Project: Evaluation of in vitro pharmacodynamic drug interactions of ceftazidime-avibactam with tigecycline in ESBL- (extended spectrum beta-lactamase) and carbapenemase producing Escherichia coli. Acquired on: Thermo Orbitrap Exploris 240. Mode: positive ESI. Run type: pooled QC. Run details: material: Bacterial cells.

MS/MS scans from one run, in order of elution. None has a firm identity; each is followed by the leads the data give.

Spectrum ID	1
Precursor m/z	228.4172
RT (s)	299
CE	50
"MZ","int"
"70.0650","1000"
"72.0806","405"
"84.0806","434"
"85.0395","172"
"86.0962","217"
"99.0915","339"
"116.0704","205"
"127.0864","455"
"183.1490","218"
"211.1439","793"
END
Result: Unknown. The spectrum may be mixed.

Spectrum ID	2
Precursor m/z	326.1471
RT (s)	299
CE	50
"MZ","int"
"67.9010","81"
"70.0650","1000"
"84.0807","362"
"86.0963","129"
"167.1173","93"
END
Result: C13H25KN3O4+; most likely C13H25N3O4 as [M+K]+. No structure assigned. Another ion of the same compound would help confirm this. Estimated probability 0.84.
Assigned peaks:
- 70.0650 C4H8N+
- 84.0807 C5H10N+
- 86.0963 C5H12N+
- 167.1173 C9H15N2O+

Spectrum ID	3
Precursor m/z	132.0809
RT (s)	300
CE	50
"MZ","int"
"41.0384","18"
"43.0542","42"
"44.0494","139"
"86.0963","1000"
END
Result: Tentative composition C9H10N+. Possibly formed in the source. Some main peaks are unassigned, so the spectrum may be mixed. The spectrum may be mixed.

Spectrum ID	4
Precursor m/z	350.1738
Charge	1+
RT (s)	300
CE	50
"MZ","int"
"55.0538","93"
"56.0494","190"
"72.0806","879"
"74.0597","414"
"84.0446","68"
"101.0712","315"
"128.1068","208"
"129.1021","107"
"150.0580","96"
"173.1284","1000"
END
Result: Tentatively Thr-Val-Met, CSCCC(NC(=O)C(NC(=O)C(N)C(C)O)C(C)C)C(=O)O or a related isomer (C14H27N3O5S, [M+H]+). Class: Carboxylic acids and derivatives. Estimated probability 0.67.
Assigned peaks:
- 55.0538 C4H7+
- 56.0494 C3H6N+
- 72.0806 C4H10N+
- 74.0597 C3H8NO+
- 84.0446 C4H6NO+
- 101.0712 C4H9N2O+
- 128.1068 C7H14NO+
- 129.1021 C6H13N2O+
- 150.0580 C5H12NO2S+
- 173.1284 C8H17N2O2+
Possible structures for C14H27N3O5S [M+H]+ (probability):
- 0.67 Thr-Val-Met, CSCCC(NC(=O)C(NC(=O)C(N)C(C)O)C(C)C)C(=O)O
- 0.05 Val-Thr-Met, CSCCC(NC(=O)C(NC(=O)C(N)C(C)C)C(C)O)C(=O)O
- 0.28 none of these

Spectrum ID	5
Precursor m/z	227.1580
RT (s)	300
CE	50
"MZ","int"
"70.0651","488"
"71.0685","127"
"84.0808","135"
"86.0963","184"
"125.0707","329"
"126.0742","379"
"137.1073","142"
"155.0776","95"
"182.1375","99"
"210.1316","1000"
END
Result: The ion is C11H20N3O2+. The selected precursor is its M+1 isotope peak.

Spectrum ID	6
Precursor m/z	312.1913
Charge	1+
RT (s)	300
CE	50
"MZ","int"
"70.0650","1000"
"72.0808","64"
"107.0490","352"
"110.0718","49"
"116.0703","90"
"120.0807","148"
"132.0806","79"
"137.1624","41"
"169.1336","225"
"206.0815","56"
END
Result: Tentatively Pro-Val-Pro, CC(C)C(NC(=O)C1CCCN1)C(=O)N1CCCC1C(=O)O or a related isomer (C15H25N3O4, [M+H]+). Class: Carboxylic acids and derivatives. Estimated probability 0.60.
Assigned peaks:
- 70.0650 C4H8N+
- 72.0808 C4H10N+
- 107.0490 C7H7O+
- 110.0718 C5H8N3+
- 116.0703 C5H10NO2+
- 120.0807 C8H10N+
- 132.0806 C9H10N+
- 169.1336 C9H17N2O+
Possible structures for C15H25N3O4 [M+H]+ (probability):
- 0.60 Pro-Val-Pro, CC(C)C(NC(=O)C1CCCN1)C(=O)N1CCCC1C(=O)O
- 0.06 Val-pro-pro, CC(C)C(N)C(=O)N1CCCC1C(=O)N1CCCC1C(=O)O
- 0.34 none of these

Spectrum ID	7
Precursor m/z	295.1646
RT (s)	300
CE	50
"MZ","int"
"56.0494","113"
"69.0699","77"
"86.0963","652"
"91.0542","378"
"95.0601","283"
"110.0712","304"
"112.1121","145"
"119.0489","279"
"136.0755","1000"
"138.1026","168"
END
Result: Tentatively H-Tyr-Ile-OH, CCC(C)C(NC(=O)C(N)Cc1ccc(O)cc1)C(=O)O or a related isomer (C15H22N2O4, [M+H]+). Class: Carboxylic acids and derivatives. Estimated probability 0.62.
Assigned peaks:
- 56.0494 C3H6N+
- 69.0699 C5H9+
- 86.0963 C5H12N+
- 91.0542 C7H7+
- 95.0601 C5H7N2+
- 112.1121 C7H14N+
- 119.0489 C8H7O+
- 136.0755 C8H10NO+
Possible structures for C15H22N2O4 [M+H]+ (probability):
- 0.25 H-Tyr-Ile-OH, CCC(C)C(NC(=O)C(N)Cc1ccc(O)cc1)C(=O)O
- 0.07 H-Tyr-Leu-OH, CC(C)CC(NC(=O)C(N)Cc1ccc(O)cc1)C(=O)O
- 0.68 none of these

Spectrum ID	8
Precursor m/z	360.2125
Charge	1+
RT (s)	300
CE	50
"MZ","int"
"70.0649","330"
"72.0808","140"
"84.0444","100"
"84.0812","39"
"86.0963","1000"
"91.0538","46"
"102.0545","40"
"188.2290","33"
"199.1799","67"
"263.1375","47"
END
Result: C16H30N3O6+; most likely C16H29N3O6 as [M+H]+. No structure assigned. Estimated probability 0.94.
Assigned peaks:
- 70.0649 C4H8N+
- 72.0808 C4H10N+
- 84.0444 C4H6NO+
- 86.0963 C5H12N+
- 91.0538 C7H7+
- 102.0545 C4H8NO2+
- 199.1799 C11H23N2O+
Possible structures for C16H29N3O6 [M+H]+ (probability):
- 0.11 Ile-Ile-Asp, CCC(C)C(N)C(=O)NC(C(=O)NC(CC(=O)O)C(=O)O)C(C)CC
- 0.09 Ile-Leu-Asp, CCC(C)C(N)C(=O)NC(CC(C)C)C(=O)NC(CC(=O)O)C(=O)O
- 0.08 Leu-Ile-Asp, CCC(C)C(NC(=O)C(N)CC(C)C)C(=O)NC(CC(=O)O)C(=O)O
- 0.06 Leu-Leu-Asp, CC(C)CC(N)C(=O)NC(CC(C)C)C(=O)NC(CC(=O)O)C(=O)O
- 0.66 none of these

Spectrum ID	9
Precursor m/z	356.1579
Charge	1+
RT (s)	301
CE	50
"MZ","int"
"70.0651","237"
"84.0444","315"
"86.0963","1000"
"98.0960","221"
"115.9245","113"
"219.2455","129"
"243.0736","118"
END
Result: Tentatively Pro-Phe-Ala, CC(NC(=O)C(Cc1ccccc1)NC(=O)C1CCCN1)C(=O)O or a related isomer (C17H23N3O4, [M+Na]+). Another ion of the same compound would help confirm this. Estimated probability 0.63.
Assigned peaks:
- 70.0651 C4H8N+
- 84.0444 C4H6NO+
- 86.0963 C5H12N+
- 98.0960 C6H12N+
- 243.0736 C11H12N2NaO3+

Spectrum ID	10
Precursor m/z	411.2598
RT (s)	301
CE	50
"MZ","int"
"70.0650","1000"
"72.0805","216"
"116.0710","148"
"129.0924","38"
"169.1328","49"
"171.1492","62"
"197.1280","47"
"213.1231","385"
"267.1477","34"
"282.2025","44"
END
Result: Tentatively CC(C)C(N)C(=O)NC(C(=O)N1CCCC1C(=O)N1CCCC1C(=O)O)C(C)C or a related isomer (C20H34N4O5, [M+H]+). Class: Polypeptides. Estimated probability 0.55.
Assigned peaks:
- 70.0650 C4H8N+
- 72.0805 C4H10N+
- 116.0710 C5H10NO2+
- 169.1328 C9H17N2O+
- 171.1492 C9H19N2O+
- 197.1280 C10H17N2O2+
- 213.1231 C10H17N2O3+
- 282.2025 C11H28N3O5+
Possible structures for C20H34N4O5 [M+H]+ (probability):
- 0.55 CC(C)C(N)C(=O)NC(C(=O)N1CCCC1C(=O)N1CCCC1C(=O)O)C(C)C
- 0.45 none of these

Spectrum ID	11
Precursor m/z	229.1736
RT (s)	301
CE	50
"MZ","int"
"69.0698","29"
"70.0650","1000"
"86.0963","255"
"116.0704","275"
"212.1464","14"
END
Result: The ion is C11H22N3O2+. The selected precursor is its M+1 isotope peak. Estimated probability 0.97. The spectrum may be mixed.

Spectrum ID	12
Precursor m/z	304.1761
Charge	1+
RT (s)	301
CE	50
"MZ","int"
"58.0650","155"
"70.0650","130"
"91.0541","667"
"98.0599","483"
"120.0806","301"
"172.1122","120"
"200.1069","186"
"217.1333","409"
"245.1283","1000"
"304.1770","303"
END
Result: Likely N=C(N)NCCCC1NC(=O)C(Cc2ccccc2)NC1=O or a close isomer (C15H21N5O2, [M+H]+). Class: Carboxylic acids and derivatives. Estimated probability 0.77.
Assigned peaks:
- 58.0650 C3H8N+
- 70.0650 C4H8N+
- 91.0541 C7H7+
- 98.0599 C5H8NO+
- 120.0806 C8H10N+
- 172.1122 C12H14N+
- 200.1069 C13H14NO+
- 217.1333 C13H17N2O+ (loss of C2H5N3O)
- 245.1283 C14H17N2O2+ (loss of CH5N3)
- 304.1770 precursor
Possible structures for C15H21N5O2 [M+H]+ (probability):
- 0.77 N=C(N)NCCCC1NC(=O)C(Cc2ccccc2)NC1=O
- 0.23 none of these

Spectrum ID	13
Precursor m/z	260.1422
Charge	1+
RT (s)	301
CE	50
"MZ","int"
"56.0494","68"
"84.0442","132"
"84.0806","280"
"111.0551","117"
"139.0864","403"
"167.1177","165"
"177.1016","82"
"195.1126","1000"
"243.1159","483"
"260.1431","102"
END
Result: C11H22N3O2S+; most likely C11H21N3O2S as [M+H]+. No structure assigned. Estimated probability 0.87.
Assigned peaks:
- 56.0494 C3H6N+
- 84.0442 C4H6NO+
- 84.0806 C5H10N+
- 111.0551 C5H7N2O+
- 139.0864 C7H11N2O+
- 167.1177 C9H15N2O+ (loss of C2H7NOS)
- 177.1016 C10H13N2O+ (loss of CH9NOS)
- 195.1126 C10H15N2O2+ (loss of CH7NS)
- 243.1159 C11H19N2O2S+ (loss of NH3)
- 260.1431 precursor

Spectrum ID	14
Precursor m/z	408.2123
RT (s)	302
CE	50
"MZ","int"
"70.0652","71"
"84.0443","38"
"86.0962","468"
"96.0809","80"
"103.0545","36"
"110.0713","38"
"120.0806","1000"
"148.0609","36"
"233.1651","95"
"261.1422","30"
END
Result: C20H30N3O6+; most likely C20H29N3O6 as [M+H]+. No structure assigned. Class: Polypeptides. Estimated probability 0.96.
Assigned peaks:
- 70.0652 C4H8N+
- 86.0962 C5H12N+
- 96.0809 C6H10N+
- 120.0806 C8H10N+
- 233.1651 C14H21N2O+
Possible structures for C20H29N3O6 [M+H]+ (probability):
- 0.28 Leu-Phe-Glu, CC(C)CC(N)C(=O)NC(Cc1ccccc1)C(=O)NC(CCC(=O)O)C(=O)O
- 0.17 Ile-Phe-Glu, CCC(C)C(N)C(=O)NC(Cc1ccccc1)C(=O)NC(CCC(=O)O)C(=O)O
- 0.55 none of these

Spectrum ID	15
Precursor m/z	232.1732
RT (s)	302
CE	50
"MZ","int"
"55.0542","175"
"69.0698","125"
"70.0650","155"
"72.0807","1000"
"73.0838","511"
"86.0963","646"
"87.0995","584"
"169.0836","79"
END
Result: Tentatively ValylIsoleucine, CCC(C)C(NC(=O)C(N)C(C)C)C(=O)O or a related isomer (C11H22N2O3, [M+H]+). Class: Carboxylic acids and derivatives. The selected precursor is its M+1 isotope peak. Estimated probability 0.51.

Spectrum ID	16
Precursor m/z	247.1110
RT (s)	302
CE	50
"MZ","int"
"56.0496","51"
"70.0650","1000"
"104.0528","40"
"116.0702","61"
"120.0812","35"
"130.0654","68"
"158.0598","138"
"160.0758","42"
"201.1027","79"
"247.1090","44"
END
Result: Likely Methionylproline, CSCCC(N)C(=O)N1CCCC1C(=O)O or a close isomer (C10H18N2O3S, [M+H]+). Class: Carboxylic acids and derivatives. Estimated probability 0.72.
Assigned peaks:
- 56.0496 C3H6N+
- 70.0650 C4H8N+
- 104.0528 C4H10NS+
- 116.0702 C5H10NO2+
- 130.0654 C9H8N+
- 160.0758 C10H10NO+ (loss of H9NO2S)
- 247.1090 precursor
Possible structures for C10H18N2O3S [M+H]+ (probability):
- 0.72 Methionylproline, CSCCC(N)C(=O)N1CCCC1C(=O)O
- 0.04 Prolyl-Methionine, CSCCC(NC(=O)C1CCCN1)C(=O)O
- 0.24 none of these

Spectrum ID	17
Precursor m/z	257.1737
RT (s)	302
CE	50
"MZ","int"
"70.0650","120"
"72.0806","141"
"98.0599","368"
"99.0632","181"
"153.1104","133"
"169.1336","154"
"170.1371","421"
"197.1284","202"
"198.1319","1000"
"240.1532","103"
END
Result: Small ions: 72.0806 C4H10N+, 70.0650 C4H8N+. The spectrum may be mixed.

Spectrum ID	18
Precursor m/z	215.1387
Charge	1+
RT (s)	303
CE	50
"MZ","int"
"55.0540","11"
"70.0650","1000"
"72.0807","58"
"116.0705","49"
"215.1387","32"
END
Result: Likely H-Pro-Val-OH, CC(C)C(NC(=O)C1CCCN1)C(=O)O or a close isomer (C10H18N2O3, [M+H]+). Class: Carboxylic acids and derivatives. Estimated probability 0.78.
Assigned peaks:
- 70.0650 C4H8N+
- 72.0807 C4H10N+
- 116.0705 C5H10NO2+ (loss of C5H9NO)
- 215.1387 precursor
Possible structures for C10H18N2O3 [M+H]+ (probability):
- 0.78 H-Pro-Val-OH, CC(C)C(NC(=O)C1CCCN1)C(=O)O
- 0.22 none of these

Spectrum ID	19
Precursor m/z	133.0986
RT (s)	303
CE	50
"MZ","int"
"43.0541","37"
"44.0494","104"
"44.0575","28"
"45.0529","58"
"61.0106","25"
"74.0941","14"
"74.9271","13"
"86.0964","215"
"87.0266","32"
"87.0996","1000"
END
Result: Small ions: 86.0964 C5H12N+, 44.0494 C2H6N+. Often a marker: 86.0964 (leucine or isoleucine immonium); isomers are possible. The spectrum may be mixed.

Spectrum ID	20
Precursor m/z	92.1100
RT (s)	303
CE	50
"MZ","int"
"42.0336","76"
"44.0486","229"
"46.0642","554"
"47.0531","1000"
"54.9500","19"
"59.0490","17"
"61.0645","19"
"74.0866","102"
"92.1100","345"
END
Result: Neutral losses: C2H7N to 47.0531.

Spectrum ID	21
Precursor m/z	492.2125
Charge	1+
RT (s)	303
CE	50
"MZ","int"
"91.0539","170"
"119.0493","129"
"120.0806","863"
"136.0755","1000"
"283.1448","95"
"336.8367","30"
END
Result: Tentatively Phe-Tyr-Tyr, NC(Cc1ccccc1)C(=O)NC(Cc1ccc(O)cc1)C(=O)NC(Cc1ccc(O)cc1)C(=O)O or a related isomer (C27H29N3O6, [M+H]+). Class: Polypeptides. Estimated probability 0.53.
Assigned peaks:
- 91.0539 C7H7+
- 119.0493 C8H7O+
- 120.0806 C8H10N+
- 136.0755 C8H10NO+
- 283.1448 C17H19N2O2+
Possible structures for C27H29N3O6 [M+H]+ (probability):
- 0.26 Tyr-Phe-Tyr, NC(Cc1ccc(O)cc1)C(=O)NC(Cc1ccccc1)C(=O)NC(Cc1ccc(O)cc1)C(=O)O
- 0.19 Phe-Tyr-Tyr, NC(Cc1ccccc1)C(=O)NC(Cc1ccc(O)cc1)C(=O)NC(Cc1ccc(O)cc1)C(=O)O
- 0.55 none of these

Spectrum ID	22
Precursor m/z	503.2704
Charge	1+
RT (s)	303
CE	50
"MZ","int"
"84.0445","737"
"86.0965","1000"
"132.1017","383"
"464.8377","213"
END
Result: Tentative composition C22H39N4O9+. Estimated probability 0.74.
Assigned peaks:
- 84.0445 C4H6NO+
- 86.0965 C5H12N+
- 132.1017 C6H14NO2+

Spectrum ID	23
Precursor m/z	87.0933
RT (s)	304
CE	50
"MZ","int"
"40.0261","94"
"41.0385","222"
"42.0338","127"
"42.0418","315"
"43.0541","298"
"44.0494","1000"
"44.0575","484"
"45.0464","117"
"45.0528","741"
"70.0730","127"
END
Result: The ion at 44.0494 would be the monomer if this is a proton-bound dimer. Small ions: 44.0494 C2H6N+, 43.0541 C3H7+, 42.0338 C2H4N+, 41.0385 C3H5+. The spectrum may be mixed.

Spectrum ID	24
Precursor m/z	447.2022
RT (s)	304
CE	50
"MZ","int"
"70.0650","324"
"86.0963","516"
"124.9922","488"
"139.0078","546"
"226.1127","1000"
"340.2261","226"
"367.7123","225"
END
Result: Small ions: 86.0963 C5H12N+, 70.0650 C4H8N+. Often a marker: 86.0963 (leucine or isoleucine immonium), 70.0650 (proline immonium); isomers are possible.

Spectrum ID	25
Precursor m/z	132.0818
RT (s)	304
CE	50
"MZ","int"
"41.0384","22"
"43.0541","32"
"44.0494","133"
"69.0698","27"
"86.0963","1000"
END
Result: Not annotated. The spectrum may be mixed.

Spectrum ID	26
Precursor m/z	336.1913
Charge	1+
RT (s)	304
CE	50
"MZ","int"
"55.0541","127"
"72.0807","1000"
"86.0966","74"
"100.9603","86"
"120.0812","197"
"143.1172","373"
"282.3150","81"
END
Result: C17H26N3O4+; most likely C17H25N3O4 as [M+H]+. No structure assigned. Class: Polypeptides. Estimated probability 0.99.
Assigned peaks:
- 55.0541 C4H7+
- 72.0807 C4H10N+
- 86.0966 C5H12N+
- 120.0812 C8H10N+
- 143.1172 C7H15N2O+
Possible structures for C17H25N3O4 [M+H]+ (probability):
- 0.24 Ala-Val-Phe, CC(N)C(=O)NC(C(=O)NC(Cc1ccccc1)C(=O)O)C(C)C
- 0.22 Val-Ala-Phe, CC(NC(=O)C(N)C(C)C)C(=O)NC(Cc1ccccc1)C(=O)O
- 0.54 none of these

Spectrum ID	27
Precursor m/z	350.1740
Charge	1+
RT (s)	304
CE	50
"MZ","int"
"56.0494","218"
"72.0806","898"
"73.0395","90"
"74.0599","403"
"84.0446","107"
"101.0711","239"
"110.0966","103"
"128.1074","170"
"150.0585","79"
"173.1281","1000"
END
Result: Tentatively Thr-Val-Met, CSCCC(NC(=O)C(NC(=O)C(N)C(C)O)C(C)C)C(=O)O or a related isomer (C14H27N3O5S, [M+H]+). Class: Carboxylic acids and derivatives. Estimated probability 0.67.
Assigned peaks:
- 56.0494 C3H6N+
- 72.0806 C4H10N+
- 73.0395 C2H5N2O+
- 74.0599 C3H8NO+
- 84.0446 C4H6NO+
- 101.0711 C4H9N2O+
- 110.0966 C7H12N+
- 128.1074 C7H14NO+
- 150.0585 C5H12NO2S+
- 173.1281 C8H17N2O2+
Possible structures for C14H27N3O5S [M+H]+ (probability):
- 0.67 Thr-Val-Met, CSCCC(NC(=O)C(NC(=O)C(N)C(C)O)C(C)C)C(=O)O
- 0.05 Val-Thr-Met, CSCCC(NC(=O)C(NC(=O)C(N)C(C)C)C(C)O)C(=O)O
- 0.28 none of these

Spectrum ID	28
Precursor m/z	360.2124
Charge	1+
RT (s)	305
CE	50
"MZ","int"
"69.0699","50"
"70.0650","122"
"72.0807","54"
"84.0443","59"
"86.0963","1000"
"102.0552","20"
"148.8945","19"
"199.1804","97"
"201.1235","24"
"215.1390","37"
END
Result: C16H30N3O6+; most likely C16H29N3O6 as [M+H]+. No structure assigned. Estimated probability 0.96.
Assigned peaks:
- 69.0699 C5H9+
- 70.0650 C4H8N+
- 72.0807 C4H10N+
- 84.0443 C4H6NO+
- 86.0963 C5H12N+
- 199.1804 C11H23N2O+
Possible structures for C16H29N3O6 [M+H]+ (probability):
- 0.11 Ile-Ile-Asp, CCC(C)C(N)C(=O)NC(C(=O)NC(CC(=O)O)C(=O)O)C(C)CC
- 0.09 Ile-Leu-Asp, CCC(C)C(N)C(=O)NC(CC(C)C)C(=O)NC(CC(=O)O)C(=O)O
- 0.08 Leu-Ile-Asp, CCC(C)C(NC(=O)C(N)CC(C)C)C(=O)NC(CC(=O)O)C(=O)O
- 0.06 Leu-Leu-Asp, CC(C)CC(N)C(=O)NC(CC(C)C)C(=O)NC(CC(=O)O)C(=O)O
- 0.66 none of these

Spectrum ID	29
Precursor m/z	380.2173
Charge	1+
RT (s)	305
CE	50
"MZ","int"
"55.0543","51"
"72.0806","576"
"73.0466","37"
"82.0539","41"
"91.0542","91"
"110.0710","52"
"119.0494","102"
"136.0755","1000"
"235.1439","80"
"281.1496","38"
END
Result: Tentatively Tyr-Val-Val, CC(C)C(NC(=O)C(NC(=O)C(N)Cc1ccc(O)cc1)C(C)C)C(=O)O or a related isomer (C19H29N3O5, [M+H]+). Estimated probability 0.52.
Assigned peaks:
- 55.0543 C4H7+
- 72.0806 C4H10N+
- 91.0542 C7H7+
- 110.0710 C5H8N3+
- 119.0494 C8H7O+
- 136.0755 C8H10NO+
- 235.1439 C13H19N2O2+
Possible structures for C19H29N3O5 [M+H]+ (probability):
- 0.23 Val-tyr-val, CC(C)C(N)C(=O)NC(Cc1ccc(O)cc1)C(=O)NC(C(=O)O)C(C)C
- 0.07 Tyr-Val-Val, CC(C)C(NC(=O)C(NC(=O)C(N)Cc1ccc(O)cc1)C(C)C)C(=O)O
- 0.70 none of these

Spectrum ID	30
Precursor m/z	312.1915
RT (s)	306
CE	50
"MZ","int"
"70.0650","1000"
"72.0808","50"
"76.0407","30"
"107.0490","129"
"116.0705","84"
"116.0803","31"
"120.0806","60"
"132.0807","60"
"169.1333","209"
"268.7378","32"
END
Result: Tentatively Pro-Val-Pro, CC(C)C(NC(=O)C1CCCN1)C(=O)N1CCCC1C(=O)O or a related isomer (C15H25N3O4, [M+H]+). Class: Carboxylic acids and derivatives. Estimated probability 0.63.
Assigned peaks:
- 70.0650 C4H8N+
- 72.0808 C4H10N+
- 107.0490 C7H7O+
- 116.0705 C5H10NO2+
- 120.0806 C8H10N+
- 132.0807 C9H10N+
- 169.1333 C9H17N2O+
Possible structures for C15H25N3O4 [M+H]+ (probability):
- 0.63 Pro-Val-Pro, CC(C)C(NC(=O)C1CCCN1)C(=O)N1CCCC1C(=O)O
- 0.06 Val-pro-pro, CC(C)C(N)C(=O)N1CCCC1C(=O)N1CCCC1C(=O)O
- 0.31 none of these

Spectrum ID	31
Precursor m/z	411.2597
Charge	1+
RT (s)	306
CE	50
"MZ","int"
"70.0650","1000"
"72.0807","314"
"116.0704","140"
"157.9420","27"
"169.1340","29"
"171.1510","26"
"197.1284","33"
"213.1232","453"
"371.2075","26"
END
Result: Tentatively CC(C)C(N)C(=O)NC(C(=O)N1CCCC1C(=O)N1CCCC1C(=O)O)C(C)C or a related isomer (C20H34N4O5, [M+H]+). Class: Polypeptides. Estimated probability 0.56.
Assigned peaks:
- 70.0650 C4H8N+
- 72.0807 C4H10N+
- 116.0704 C5H10NO2+
- 213.1232 C10H17N2O3+
Possible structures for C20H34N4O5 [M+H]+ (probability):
- 0.56 CC(C)C(N)C(=O)NC(C(=O)N1CCCC1C(=O)N1CCCC1C(=O)O)C(C)C
- 0.44 none of these

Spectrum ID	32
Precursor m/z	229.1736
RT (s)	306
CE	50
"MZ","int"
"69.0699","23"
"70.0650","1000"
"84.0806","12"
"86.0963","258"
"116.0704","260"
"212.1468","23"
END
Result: The ion is C11H22N3O2+. The selected precursor is its M+1 isotope peak. Estimated probability 0.97. The spectrum may be mixed.

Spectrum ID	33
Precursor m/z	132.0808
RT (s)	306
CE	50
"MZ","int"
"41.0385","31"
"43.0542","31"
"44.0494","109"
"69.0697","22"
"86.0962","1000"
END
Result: Tentative composition C9H10N+. Possibly formed in the source. Some main peaks are unassigned, so the spectrum may be mixed. The spectrum may be mixed.

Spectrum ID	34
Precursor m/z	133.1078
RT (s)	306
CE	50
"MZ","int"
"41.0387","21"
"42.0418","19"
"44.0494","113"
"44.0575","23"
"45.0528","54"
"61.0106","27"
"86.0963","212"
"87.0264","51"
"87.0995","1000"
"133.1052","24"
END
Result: Small ions: 86.0963 C5H12N+, 44.0494 C2H6N+. Often a marker: 86.0963 (leucine or isoleucine immonium); isomers are possible.
